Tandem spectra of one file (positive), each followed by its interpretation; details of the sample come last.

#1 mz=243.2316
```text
57.0704 [100] = C4H9+
71.0859 [44] = C5H11+
243.2322 [34] = precursor
85.1014 [30] = C6H13+
95.0855 [30] = C7H11+
89.0597 [29]
103.0754 [23] = C5H11O2+
69.0702 [22] = C5H9+
55.0548 [19] = C4H7+
83.0859 [19] = C6H11+
123.0805 [17]
81.0700 [15] = C6H9+
109.1011 [13] = C8H13+
121.1011 [12]
107.0854 [11] = C8H11+
119.0851 [11]
123.1167 [11] = C9H15+
67.0547 [10] = C5H7+
97.1012 [10] = C7H13+
133.1013 [10]
117.0913 [10] = C6H13O2+
147.1164 [9]
165.0916 [9]
135.1166 [6]
179.1064 [6]
93.0697 [5] = C7H9+
188.9241 [5]
97.0646 [5] = C6H9O+
```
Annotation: C15H31O2+; most likely C15H30O2 as [M+H]+. No structure assigned. Class: Fatty Acyls. (p = 0.96). Retention time: 9.0 min.
Ranked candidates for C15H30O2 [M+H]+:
Pentadecanoic acid, CCCCCCCCCCCCCCC(=O)O 12%
Methyl tetradecanoate, CCCCCCCCCCCCCC(=O)OC 4%
other 84%

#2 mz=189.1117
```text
97.1014 [100] = C7H13+ (loss of C2H4O4)
95.0854 [95] = C7H11+ (loss of C2H6O4)
107.0855 [89] = C8H11+ (loss of CH6O4)
93.0700 [83] = C7H9+ (loss of C2H8O4)
125.0960 [80] = C8H13O+ (loss of CH2O2 + H2O)
81.0701 [71] = C6H9+
55.0549 [60] = C4H7+
133.1013 [38]
79.0546 [36] = C6H7+
99.0803 [33] = C6H11O+ (loss of C3H6O3)
121.9731 [31]
56.9654 [29]
120.9650 [28]
67.0546 [28] = C5H7+
121.1007 [28]
69.0704 [26] = C5H9+
147.1163 [26]
83.0857 [26] = C6H11+
117.9596 [24]
105.0700 [23] = C8H9+ (loss of CH8O4)
109.1014 [22] = C8H13+ (loss of CH4O4)
87.0440 [19] = C4H7O2+
119.0853 [19]
136.9598 [19]
84.0447 [18]
129.0697 [18]
84.9600 [18]
166.9105 [17]
```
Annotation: C9H17O4+; most likely C9H16O4 as [M+H]+. No structure assigned. (p = 0.90). Retention time: 9.0 min.
Ranked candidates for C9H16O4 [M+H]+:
Azelaic acid, O=C(O)CCCCCCCC(=O)O 11%
other 89%

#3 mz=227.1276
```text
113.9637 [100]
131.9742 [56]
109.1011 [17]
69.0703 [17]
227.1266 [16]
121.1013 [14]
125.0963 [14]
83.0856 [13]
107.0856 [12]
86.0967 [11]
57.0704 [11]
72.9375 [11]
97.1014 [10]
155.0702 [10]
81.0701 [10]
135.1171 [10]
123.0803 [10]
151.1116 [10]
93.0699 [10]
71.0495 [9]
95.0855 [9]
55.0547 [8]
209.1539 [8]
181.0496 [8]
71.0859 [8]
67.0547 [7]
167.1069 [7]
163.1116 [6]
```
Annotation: Low-mass fragments fit 109.1011 C8H13+, 107.0856 C8H11+, 97.1014 C7H13+, 95.0855 C7H11+, 93.0699 C7H9+, 86.0967 C5H12N+, 83.0856 C6H11+, 81.0701 C6H9+, 71.0859 C5H11+, 69.0703 C5H9+, 67.0547 C5H7+, 57.0704 C4H9+, 55.0547 C4H7+. Retention time: 9.0 min.

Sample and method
Organism or sample type: Homo sapiens
Instrument: Q Exactive
Extract: ethanol-water (9:1)
Clinical group: healthy
Material: feces
Method: C18 positive ESI, Q Exactive
Title: Amerindians UrbanizationGradient
Tags: feces, urine, skin, urban
